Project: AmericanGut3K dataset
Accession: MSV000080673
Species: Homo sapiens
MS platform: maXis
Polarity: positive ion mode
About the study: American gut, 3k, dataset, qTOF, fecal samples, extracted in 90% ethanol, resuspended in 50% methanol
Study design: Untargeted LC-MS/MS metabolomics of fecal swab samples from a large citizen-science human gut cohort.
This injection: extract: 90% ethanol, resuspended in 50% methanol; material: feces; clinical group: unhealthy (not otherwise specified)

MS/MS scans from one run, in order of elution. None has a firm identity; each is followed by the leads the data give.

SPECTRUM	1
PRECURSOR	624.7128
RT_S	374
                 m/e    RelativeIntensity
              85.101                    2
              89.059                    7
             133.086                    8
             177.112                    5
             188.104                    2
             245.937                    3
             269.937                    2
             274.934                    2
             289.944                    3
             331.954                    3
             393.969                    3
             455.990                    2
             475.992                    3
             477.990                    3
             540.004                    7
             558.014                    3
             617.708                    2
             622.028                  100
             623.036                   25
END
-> Small ions: 133.086 C6H13O3+, 89.059 C4H9O2+.

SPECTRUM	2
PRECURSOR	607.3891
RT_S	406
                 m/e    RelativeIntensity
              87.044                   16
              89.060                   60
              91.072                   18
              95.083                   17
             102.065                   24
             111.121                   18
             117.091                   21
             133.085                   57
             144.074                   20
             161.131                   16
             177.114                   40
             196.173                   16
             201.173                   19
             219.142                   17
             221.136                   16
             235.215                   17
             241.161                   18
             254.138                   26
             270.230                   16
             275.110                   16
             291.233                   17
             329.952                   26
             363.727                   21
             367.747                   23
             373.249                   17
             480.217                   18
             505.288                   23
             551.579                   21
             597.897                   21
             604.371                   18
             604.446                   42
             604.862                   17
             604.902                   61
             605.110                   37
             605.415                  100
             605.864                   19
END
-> Small ions: 117.091 C6H13O2+, 89.060 C4H9O2+, 87.044 C4H7O2+.

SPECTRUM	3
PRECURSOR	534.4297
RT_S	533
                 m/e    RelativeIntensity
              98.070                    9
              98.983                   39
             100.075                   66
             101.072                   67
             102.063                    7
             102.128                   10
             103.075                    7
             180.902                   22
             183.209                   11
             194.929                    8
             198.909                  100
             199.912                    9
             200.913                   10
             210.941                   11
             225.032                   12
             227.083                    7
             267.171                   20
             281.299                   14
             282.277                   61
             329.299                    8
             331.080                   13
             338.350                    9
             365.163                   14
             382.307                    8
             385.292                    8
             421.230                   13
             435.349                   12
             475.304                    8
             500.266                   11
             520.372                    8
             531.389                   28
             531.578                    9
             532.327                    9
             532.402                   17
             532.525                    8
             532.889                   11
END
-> Small ions: 103.075 C5H11O2+, 100.075 C5H10NO+.
